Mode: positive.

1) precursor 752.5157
++++ (>70%)	752.5143 [C38H74NO13+ (precursor)]
++ (10-30%)	89.0590 [C4H9O2+]; 133.0851; 233.1901; 277.2177
+ (<10%)	147.0798 [C10H11O+]; 234.1930; 278.2191; 735.4911 [C38H71O13+ (NH3 lost)]; 736.4933
-> Best ion formula, uncertain: C38H74NO13+. RT = 14.6 min.
Possible structures for C38H70O13 [M+NH4]+ (probability): CCCCCCCCc1ccc(OCCOCCOCCOCCOCCOCCOCCOCCOCCOCCOCCOCCO)cc1: 0.06; CC(C)(C)CC(C)(C)c1ccc(OCCOCCOCCOCCOCCOCCOCCOCCOCCOCCOCCOCCO)cc1: 0.05; not listed: 0.89

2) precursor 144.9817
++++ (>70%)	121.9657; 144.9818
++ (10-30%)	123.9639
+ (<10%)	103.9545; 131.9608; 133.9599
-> Likely inorganic or metal-containing ion. RT = 14.6 min

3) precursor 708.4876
++++ (>70%)	708.4854 [C36H70NO12+ (precursor)]
++ (10-30%)	89.0591 [C4H9O2+]; 133.0851; 233.1908; 277.2154; 691.4569 [C36H67O12+ (NH3 lost)]
+ (<10%)	121.0654 [C8H9O+]; 165.0920; 177.1118; 278.2173
-> Tentatively Octoxynol-11, CC(C)(C)CC(C)(C)c1ccc(OCCOCCOCCOCCOCCOCCOCCOCCOCCOCCOCCO)cc1 (C36H66O12, [M+NH4]+). RT = 14.6 min.
Possible structures for C36H66O12 [M+NH4]+ (probability): Octoxynol-11, CC(C)(C)CC(C)(C)c1ccc(OCCOCCOCCOCCOCCOCCOCCOCCOCCOCCOCCO)cc1: 0.50; CCCCCCCCc1ccc(OCCOCCOCCOCCOCCOCCOCCOCCOCCOCCOCCO)cc1: 0.11; not listed: 0.39

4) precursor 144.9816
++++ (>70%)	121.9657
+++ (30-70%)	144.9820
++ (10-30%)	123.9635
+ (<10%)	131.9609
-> Likely inorganic or metal-containing ion. RT = 14.6 min

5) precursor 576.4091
++++ (>70%)	576.4093 [C30H58NO9+ (precursor)]
+++ (30-70%)	559.3834 [C30H55O9+ (NH3 lost)]
++ (10-30%)	133.0859; 233.1909; 277.2148
+ (<10%)	89.0587 [C4H9O2+ (*CCOCCO)]; 165.0916; 177.1127; 447.2552 [C22H39O9+ (*c1ccc(OCCOCCOCCOCCOCCOCCOCCOCCO)cc1)]; 560.3876
-> Likely Anapoe-X-114, CC(C)(C)CC(C)(C)c1ccc(OCCOCCOCCOCCOCCOCCOCCOCCO)cc1 (C30H54O9, [M+NH4]+). RT = 14.6 min.
Possible structures for C30H54O9 [M+NH4]+ (probability): Anapoe-X-114, CC(C)(C)CC(C)(C)c1ccc(OCCOCCOCCOCCOCCOCCOCCOCCO)cc1: 0.73; CCCCCCCCc1ccc(OCCOCCOCCOCCOCCOCCOCCOCCO)cc1: 0.04; not listed: 0.23

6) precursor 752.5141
++++ (>70%)	752.5156 [C38H74NO13+ (precursor)]
++ (10-30%)	89.0586 [C4H9O2+]; 133.0861; 233.1892; 277.2142; 735.4887 [C38H71O13+ (NH3 lost)]
+ (<10%)	147.0791 [C10H11O+]; 165.0906; 177.1095; 234.1929
-> [M+NH4]+ of C38H70O13; a weak lead is CC(C)(C)CC(C)(C)c1ccc(OCCOCCOCCOCCOCCOCCOCCOCCOCCOCCOCCOCCO)cc1 or something close to it. RT = 14.6 min.
Possible structures for C38H70O13 [M+NH4]+ (probability): CC(C)(C)CC(C)(C)c1ccc(OCCOCCOCCOCCOCCOCCOCCOCCOCCOCCOCCOCCO)cc1: 0.46; CCCCCCCCc1ccc(OCCOCCOCCOCCOCCOCCOCCOCCOCCOCCOCCOCCO)cc1: 0.12; not listed: 0.42

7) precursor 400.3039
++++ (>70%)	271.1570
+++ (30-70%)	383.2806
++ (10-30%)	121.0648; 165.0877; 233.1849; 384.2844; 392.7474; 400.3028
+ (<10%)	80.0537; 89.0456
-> Composition C22H42NO5+; not identified further. A better scan would help confirm this. Much of the strong signal is not assigned to this ion. RT = 14.6 min

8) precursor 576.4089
++++ (>70%)	576.4094 [C30H58NO9+ (precursor)]
+++ (30-70%)	559.3809 [C30H55O9+ (NH3 lost)]
++ (10-30%)	277.2154
+ (<10%)	89.0598 [C4H9O2+ (*CCOCCO)]; 133.0841; 177.1100; 233.1879; 447.2577 [C22H39O9+ (*c1ccc(OCCOCCOCCOCCOCCOCCOCCOCCO)cc1)]; 560.3909; 561.3897
-> Likely Anapoe-X-114, CC(C)(C)CC(C)(C)c1ccc(OCCOCCOCCOCCOCCOCCOCCOCCO)cc1 (C30H54O9, [M+NH4]+). RT = 14.7 min.
Possible structures for C30H54O9 [M+NH4]+ (probability): Anapoe-X-114, CC(C)(C)CC(C)(C)c1ccc(OCCOCCOCCOCCOCCOCCOCCOCCO)cc1: 0.73; CCCCCCCCc1ccc(OCCOCCOCCOCCOCCOCCOCCOCCO)cc1: 0.04; not listed: 0.23

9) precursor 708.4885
++++ (>70%)	708.4867 [C36H70NO12+ (precursor)]
++ (10-30%)	89.0568; 233.1895
+ (<10%)	121.0645 [C8H9O+]; 133.0685; 133.0851; 247.2000; 277.2120; 691.4611 [C36H67O12+ (NH3 lost)]; 692.4633
-> Best ion formula, uncertain: C36H70NO12+. RT = 14.7 min

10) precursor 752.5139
++++ (>70%)	752.5135 [C38H74NO13+ (precursor)]
+++ (30-70%)	133.0844; 233.1925
++ (10-30%)	89.0590 [C4H9O2+]; 277.2152; 736.4932
+ (<10%)	135.0834; 147.0782; 150.0710; 177.1102
-> Best ion formula, uncertain: C38H74NO13+. RT = 14.7 min.
Possible structures for C38H70O13 [M+NH4]+ (probability): CCCCCCCCc1ccc(OCCOCCOCCOCCOCCOCCOCCOCCOCCOCCOCCOCCO)cc1: 0.13; CC(C)(C)CC(C)(C)c1ccc(OCCOCCOCCOCCOCCOCCOCCOCCOCCOCCOCCOCCO)cc1: 0.10; not listed: 0.77

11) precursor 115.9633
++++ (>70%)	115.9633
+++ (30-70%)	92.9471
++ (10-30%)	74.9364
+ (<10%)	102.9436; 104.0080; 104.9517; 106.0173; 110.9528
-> Likely inorganic or metal-containing ion. RT = 14.7 min

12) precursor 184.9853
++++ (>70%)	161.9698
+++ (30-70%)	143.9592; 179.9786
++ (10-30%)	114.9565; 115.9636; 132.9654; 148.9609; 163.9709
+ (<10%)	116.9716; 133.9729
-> Likely inorganic or metal-containing ion. RT = 14.7 min

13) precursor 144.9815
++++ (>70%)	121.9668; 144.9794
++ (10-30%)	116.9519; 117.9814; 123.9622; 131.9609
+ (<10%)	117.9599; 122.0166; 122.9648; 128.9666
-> Likely inorganic or metal-containing ion. RT = 14.7 min

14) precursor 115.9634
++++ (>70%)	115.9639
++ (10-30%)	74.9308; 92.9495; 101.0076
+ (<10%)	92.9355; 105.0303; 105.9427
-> Likely inorganic or metal-containing ion. A better scan would help confirm this. RT = 14.7 min

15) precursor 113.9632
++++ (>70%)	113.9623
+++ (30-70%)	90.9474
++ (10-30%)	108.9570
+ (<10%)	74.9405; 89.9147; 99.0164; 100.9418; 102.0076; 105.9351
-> Likely inorganic or metal-containing ion. RT = 14.7 min

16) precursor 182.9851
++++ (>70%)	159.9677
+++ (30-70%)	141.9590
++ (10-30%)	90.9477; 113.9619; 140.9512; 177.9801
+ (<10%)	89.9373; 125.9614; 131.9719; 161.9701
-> Likely inorganic or metal-containing ion. RT = 14.8 min

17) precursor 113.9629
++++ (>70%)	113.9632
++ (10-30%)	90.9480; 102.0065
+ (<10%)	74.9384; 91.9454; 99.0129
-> Reads as iron adduct ion (FeC2H4NO+). A better scan would help confirm this. RT = 14.8 min

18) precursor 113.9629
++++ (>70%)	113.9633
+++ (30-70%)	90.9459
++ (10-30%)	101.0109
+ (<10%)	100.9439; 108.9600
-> Reads as iron adduct ion (FeC2H4NO+). A better scan would help confirm this. RT = 14.8 min

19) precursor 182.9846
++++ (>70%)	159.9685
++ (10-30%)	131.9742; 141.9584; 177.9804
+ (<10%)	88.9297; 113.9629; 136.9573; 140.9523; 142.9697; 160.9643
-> Likely inorganic or metal-containing ion. RT = 14.8 min

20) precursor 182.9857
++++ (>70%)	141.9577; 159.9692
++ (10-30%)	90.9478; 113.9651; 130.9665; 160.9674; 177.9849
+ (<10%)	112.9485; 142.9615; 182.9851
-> Likely inorganic or metal-containing ion. RT = 14.8 min

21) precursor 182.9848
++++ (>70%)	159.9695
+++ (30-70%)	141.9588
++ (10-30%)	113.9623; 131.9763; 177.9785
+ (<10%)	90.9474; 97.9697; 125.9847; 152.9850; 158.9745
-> Likely inorganic or metal-containing ion. RT = 14.8 min

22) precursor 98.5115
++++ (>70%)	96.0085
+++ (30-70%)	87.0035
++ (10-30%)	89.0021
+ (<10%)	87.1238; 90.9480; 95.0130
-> No annotation. RT = 14.9 min

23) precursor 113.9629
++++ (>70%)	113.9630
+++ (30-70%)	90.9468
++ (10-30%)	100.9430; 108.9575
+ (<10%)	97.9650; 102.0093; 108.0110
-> Likely inorganic or metal-containing ion. RT = 14.9 min

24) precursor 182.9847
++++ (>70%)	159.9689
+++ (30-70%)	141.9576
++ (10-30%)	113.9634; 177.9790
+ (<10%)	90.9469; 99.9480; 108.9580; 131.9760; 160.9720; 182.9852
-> Likely inorganic or metal-containing ion. RT = 14.9 min

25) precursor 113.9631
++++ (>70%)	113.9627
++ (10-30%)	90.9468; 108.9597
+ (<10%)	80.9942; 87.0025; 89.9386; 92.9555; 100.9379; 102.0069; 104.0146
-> Likely inorganic or metal-containing ion. RT = 14.9 min

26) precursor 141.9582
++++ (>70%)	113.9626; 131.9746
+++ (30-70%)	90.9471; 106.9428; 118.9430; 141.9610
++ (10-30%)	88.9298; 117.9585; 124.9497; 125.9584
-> Likely inorganic or metal-containing ion. A better scan would help confirm this. RT = 14.9 min

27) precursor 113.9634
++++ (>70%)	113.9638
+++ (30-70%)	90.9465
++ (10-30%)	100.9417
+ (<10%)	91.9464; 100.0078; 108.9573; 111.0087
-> Likely inorganic or metal-containing ion. RT = 14.9 min

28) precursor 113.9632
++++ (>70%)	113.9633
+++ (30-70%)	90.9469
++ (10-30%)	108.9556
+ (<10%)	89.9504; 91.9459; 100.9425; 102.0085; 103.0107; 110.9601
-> Likely inorganic or metal-containing ion. RT = 14.9 min

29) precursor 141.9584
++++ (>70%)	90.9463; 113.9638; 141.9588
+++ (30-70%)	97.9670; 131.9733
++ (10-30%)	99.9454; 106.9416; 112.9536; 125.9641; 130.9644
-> Likely inorganic or metal-containing ion. RT = 14.9 min

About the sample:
Mass spectrometer: maXis 4G
Run details: run type: blank
Project: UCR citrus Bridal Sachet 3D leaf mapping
